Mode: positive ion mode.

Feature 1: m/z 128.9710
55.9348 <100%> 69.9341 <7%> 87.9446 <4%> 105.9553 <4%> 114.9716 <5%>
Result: Reads as inorganic or metal-containing ion. Elutes at 0.6 min.

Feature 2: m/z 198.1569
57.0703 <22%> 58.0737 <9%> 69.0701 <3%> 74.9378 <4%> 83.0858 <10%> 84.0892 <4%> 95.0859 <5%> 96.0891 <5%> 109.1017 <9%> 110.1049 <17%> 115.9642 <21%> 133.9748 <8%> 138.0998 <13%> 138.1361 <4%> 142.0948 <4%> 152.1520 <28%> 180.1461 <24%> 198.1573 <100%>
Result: The ion is C12H21O2+. The selected precursor is its M+1 isotope peak. Elutes at 18.4 min.

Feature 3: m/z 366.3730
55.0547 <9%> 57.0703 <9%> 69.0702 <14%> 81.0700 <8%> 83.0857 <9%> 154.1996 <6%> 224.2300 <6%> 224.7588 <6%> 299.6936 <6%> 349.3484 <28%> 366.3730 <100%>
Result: The ion is C24H48NO+. Elutes at 21.7 min.

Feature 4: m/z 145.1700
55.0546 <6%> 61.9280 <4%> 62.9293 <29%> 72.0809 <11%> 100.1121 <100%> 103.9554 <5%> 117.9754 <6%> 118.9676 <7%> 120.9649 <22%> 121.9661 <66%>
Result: Ion formula probably C8H21N2+. Much of the strong signal is not assigned to this ion. Elutes at 23.2 min.

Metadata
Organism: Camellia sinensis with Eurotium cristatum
Study design: Solid-state fermentation of Fuzhuan brick tea with Eurotium cristatum was followed over several days under different temperatures and moisture contents. The design compares fermentation time, temperature and initial moisture, with blanks, media controls and QC runs.
Run details: setting: 27 C fermentation temperature; time: day 4; medium: 15% initial moisture
Study: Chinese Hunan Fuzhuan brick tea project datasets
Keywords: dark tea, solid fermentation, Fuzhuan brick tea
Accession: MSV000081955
